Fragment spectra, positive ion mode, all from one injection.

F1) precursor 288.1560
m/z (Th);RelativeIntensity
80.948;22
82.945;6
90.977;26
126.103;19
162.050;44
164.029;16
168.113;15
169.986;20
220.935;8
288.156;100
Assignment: Mass differences fit C6H10O5 to 126.103. Fragments with one fitting formula: 168.113 C8H14N3O+, 126.103 C6H12N3+. No confident formula. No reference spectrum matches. It comes off at 0.3 min.

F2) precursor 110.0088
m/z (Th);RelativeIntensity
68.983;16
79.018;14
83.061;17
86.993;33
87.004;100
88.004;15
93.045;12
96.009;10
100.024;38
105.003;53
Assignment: Reads as magnesium adduct ion (MgC3H4NO2+). It comes off at 0.4 min.

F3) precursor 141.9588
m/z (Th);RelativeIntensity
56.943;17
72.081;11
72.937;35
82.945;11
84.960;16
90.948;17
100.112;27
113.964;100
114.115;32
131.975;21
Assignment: Reads as inorganic or metal-containing ion. It comes off at 0.4 min.

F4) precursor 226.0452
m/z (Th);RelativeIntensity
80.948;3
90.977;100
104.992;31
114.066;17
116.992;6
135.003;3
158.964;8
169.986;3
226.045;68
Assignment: Reads as inorganic or metal-containing ion. It comes off at 0.4 min.

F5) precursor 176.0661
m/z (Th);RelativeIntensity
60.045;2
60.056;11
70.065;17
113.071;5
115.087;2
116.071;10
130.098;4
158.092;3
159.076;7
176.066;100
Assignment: Ion formula probably C5H10N3O4+. May be an in-source fragment. It comes off at 0.4 min.

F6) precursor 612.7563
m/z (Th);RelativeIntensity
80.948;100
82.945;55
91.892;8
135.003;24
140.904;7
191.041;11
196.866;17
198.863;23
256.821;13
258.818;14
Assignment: Reads as inorganic or metal-containing ion. It comes off at 0.3 min.

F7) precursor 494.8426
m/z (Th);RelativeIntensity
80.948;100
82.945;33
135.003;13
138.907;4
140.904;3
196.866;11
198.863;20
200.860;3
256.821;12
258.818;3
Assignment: Reads as inorganic or metal-containing ion. It comes off at 0.3 min.

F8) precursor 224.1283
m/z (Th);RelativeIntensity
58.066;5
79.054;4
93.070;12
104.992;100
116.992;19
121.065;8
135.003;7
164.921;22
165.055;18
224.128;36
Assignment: Ion formula probably C12H18NO3+. Some main peaks are unassigned, so the spectrum may be mixed. It comes off at 0.3 min.

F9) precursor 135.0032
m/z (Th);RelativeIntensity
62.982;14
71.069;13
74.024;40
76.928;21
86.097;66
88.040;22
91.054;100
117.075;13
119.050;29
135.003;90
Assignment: No confident formula. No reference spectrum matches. It comes off at 0.5 min.

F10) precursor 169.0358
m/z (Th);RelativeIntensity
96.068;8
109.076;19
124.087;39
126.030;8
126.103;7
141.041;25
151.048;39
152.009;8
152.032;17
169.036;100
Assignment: Ion formula C5H5N4O3+; adduct and structure open. It comes off at 0.3 min.

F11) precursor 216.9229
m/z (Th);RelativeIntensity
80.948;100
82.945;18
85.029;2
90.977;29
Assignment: Reads as salt cluster ion (C2O2ClF3Na3+). It comes off at 0.3 min.

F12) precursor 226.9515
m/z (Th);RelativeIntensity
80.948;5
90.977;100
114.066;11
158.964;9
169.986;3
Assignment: Reads as salt cluster ion (C3H3O6Na4+). It comes off at 0.4 min.

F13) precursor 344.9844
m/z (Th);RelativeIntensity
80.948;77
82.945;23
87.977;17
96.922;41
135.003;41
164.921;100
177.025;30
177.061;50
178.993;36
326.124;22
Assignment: Mass differences fit C6H12O6 to 164.921. No confident formula. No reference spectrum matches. It comes off at 0.3 min.

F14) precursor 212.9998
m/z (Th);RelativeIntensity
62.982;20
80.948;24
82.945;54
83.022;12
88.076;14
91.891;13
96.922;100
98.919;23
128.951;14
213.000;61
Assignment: Reads as inorganic or metal-containing ion. It comes off at 0.3 min.

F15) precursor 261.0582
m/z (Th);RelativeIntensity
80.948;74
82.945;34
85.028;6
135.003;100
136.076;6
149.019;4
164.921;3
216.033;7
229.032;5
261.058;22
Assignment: Ion formula probably C8H14NaO8+. Some main peaks are unassigned, so the spectrum may be mixed. It comes off at 0.4 min.

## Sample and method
Organism or sample type: Homo sapiens
Acquired on: Q Exactive
This injection: material: serum
Dataset: U19 T1000 Serum Untargeted Metabolomics
Keywords: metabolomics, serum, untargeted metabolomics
